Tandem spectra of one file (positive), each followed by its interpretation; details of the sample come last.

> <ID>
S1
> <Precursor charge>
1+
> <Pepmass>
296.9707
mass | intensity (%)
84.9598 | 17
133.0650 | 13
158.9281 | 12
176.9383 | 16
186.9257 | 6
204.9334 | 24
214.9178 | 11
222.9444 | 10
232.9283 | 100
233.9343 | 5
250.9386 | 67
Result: Likely inorganic or metal-containing ion. Estimated probability 0.80. Retention 278 s.

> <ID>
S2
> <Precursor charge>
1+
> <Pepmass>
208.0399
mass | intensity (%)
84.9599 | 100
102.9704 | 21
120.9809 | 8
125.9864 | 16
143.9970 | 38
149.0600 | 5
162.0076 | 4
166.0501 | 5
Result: Reads as calcium adduct ion (CaC7H10N3O2+). Estimated probability 0.80. Retention 279 s.

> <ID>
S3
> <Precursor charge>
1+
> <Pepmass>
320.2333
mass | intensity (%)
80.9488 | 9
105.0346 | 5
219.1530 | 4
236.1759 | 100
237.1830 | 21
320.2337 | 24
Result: Formula candidates: C18H30N3O2+ (55% of fragment height). Retention 282 s.

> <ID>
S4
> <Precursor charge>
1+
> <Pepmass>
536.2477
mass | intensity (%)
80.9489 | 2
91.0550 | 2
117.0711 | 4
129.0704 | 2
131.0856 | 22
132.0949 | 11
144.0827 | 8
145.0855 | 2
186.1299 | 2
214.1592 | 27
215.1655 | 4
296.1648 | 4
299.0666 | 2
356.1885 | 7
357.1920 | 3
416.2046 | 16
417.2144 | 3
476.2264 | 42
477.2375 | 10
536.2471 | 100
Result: Precursor loses C2H4O2 to 476.2264. Retention 282 s.

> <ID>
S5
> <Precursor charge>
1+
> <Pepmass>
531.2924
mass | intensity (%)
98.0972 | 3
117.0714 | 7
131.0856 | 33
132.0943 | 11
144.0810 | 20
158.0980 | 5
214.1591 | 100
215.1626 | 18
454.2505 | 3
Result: Unknown. Retention 282 s.

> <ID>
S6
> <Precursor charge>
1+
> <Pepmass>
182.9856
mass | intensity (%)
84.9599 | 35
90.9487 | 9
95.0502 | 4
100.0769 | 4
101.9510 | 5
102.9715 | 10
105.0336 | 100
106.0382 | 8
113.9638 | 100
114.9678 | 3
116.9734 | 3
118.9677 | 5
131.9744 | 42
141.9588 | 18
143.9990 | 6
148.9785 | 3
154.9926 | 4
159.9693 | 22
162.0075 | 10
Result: Likely inorganic or metal-containing ion. Estimated probability 0.80. Retention 285 s.

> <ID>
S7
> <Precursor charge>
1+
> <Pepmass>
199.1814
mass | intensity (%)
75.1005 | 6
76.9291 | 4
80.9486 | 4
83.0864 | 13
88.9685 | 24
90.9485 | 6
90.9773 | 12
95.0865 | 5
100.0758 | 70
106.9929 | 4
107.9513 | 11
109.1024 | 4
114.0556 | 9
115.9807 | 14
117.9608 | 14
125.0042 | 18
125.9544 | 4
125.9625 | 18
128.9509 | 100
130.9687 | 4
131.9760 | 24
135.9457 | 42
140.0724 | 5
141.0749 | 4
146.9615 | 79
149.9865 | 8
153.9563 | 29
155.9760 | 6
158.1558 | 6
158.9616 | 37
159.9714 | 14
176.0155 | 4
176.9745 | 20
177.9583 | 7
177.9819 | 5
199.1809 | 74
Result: Best ion formula, uncertain: C11H23N2O+. The call may need more than this one scan. Some main peaks are unassigned, so the spectrum may be mixed. Retention 285 s.

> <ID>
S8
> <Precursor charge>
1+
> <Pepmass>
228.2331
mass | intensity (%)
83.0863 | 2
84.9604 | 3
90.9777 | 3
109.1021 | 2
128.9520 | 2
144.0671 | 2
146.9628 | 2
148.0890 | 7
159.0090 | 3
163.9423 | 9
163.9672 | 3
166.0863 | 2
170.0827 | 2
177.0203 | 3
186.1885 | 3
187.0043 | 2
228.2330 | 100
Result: Best ion formula, uncertain: C14H30NO+. This scan alone may not settle the call. Retention 285 s.

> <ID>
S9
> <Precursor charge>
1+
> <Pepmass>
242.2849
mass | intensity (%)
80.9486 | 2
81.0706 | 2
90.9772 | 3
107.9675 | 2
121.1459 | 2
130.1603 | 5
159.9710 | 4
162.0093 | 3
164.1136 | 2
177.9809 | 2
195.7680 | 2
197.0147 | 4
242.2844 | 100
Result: Best ion formula, uncertain: C16H36N+. This scan alone may not settle the call. Retention 286 s.

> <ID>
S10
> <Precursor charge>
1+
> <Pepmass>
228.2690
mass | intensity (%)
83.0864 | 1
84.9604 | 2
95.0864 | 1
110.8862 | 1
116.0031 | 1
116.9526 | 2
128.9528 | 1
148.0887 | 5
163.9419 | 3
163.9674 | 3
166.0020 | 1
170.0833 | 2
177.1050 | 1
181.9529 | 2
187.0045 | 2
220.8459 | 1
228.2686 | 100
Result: Best ion formula, uncertain: C15H34N+. This scan alone may not settle the call. Retention 286 s.

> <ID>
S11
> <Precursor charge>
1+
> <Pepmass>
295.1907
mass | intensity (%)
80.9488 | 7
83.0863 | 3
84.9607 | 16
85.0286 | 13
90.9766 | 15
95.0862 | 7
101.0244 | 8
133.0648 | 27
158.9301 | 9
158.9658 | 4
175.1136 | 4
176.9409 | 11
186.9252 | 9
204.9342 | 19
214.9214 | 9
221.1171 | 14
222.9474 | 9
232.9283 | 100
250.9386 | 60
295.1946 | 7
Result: Best ion formula, uncertain: C17H27O4+. The call may need more than this one scan. Some main peaks are unassigned, so the spectrum may be mixed. Retention 288 s.

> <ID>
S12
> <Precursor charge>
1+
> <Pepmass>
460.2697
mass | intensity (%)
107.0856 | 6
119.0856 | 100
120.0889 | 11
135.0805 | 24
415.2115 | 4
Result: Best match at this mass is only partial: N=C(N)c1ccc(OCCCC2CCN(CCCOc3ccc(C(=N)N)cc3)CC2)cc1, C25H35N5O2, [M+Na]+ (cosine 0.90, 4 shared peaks). Retention 289 s.

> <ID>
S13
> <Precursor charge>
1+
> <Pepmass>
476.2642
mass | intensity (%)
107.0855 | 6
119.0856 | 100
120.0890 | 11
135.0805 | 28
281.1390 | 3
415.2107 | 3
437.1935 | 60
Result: Unknown. Retention 290 s.

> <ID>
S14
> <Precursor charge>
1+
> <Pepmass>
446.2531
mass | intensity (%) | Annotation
107.0866 | 6 | C8H11+
119.0857 | 100 | C9H11+
120.0891 | 11 | 
133.0656 | 4 | 
135.0807 | 31 | C9H11O+
Result: Likely formula C25H32O6 ([M+NH4]+, ion C25H36NO6+). Estimated probability 0.89. Retention 291 s.
Candidates for C25H32O6 [M+NH4]+, with the chance of each: Cc1ccc(C2OC(C(O)CO)C3OC(c4ccc(C)c(C)c4)OC(C)C3O2)cc1C (0.13); Cc1ccc(C2OC3COC(c4ccc(C(C)C)cc4)OC3C(C(O)CO)O2)cc1C (0.09); Cc1ccc(C2OCC3OC(c4ccc(C(C)C)cc4)OC(C(O)CO)C3O2)cc1C (0.05); something else (0.73)

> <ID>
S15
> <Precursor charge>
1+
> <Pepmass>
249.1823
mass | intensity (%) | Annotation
79.0546 | 21 | C6H7+ loss of C8H19NaO2
80.9485 | 4 | 
81.0701 | 33 | C6H9+ loss of C8H17NaO2
84.0452 | 4 | 
84.9605 | 5 | 
87.0195 | 8 | 
87.0445 | 2 | C4H7O2+ loss of C10H19Na
99.0203 | 2 | 
107.0864 | 2 | C8H11+ loss of C6H15NaO2
115.0762 | 2 | C6H11O2+ loss of C8H15Na
124.0885 | 10 | 
125.0919 | 8 | 
126.0954 | 2 | 
130.0261 | 3 | 
135.0823 | 10 | 
138.1040 | 2 | 
143.9980 | 4 | 
170.0580 | 9 | 
193.1241 | 2 | 
249.1826 | 100 | precursor
Result: Likely formula C14H26O2 ([M+Na]+, ion C14H26NaO2+). Another ion of the same compound would help confirm this. Estimated probability 0.89. Retention 291 s.

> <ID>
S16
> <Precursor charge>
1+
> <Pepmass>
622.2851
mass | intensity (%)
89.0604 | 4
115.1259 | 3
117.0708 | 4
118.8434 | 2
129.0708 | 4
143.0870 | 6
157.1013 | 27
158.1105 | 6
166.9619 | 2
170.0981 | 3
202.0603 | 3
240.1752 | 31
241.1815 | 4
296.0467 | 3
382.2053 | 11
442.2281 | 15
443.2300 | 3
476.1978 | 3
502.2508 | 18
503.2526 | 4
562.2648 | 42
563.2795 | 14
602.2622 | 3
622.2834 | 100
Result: Precursor loses C2H4O2 to 562.2648. Retention 292 s.

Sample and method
Sample origin: Zea mays
MS platform: Q-Exactive
Preparation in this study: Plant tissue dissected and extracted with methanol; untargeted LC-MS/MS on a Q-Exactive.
Sample metadata: extract: methanol; material: corn plant tissue; treatment: untreated control
Study: Corn-Bacillus Interaction V
Keywords: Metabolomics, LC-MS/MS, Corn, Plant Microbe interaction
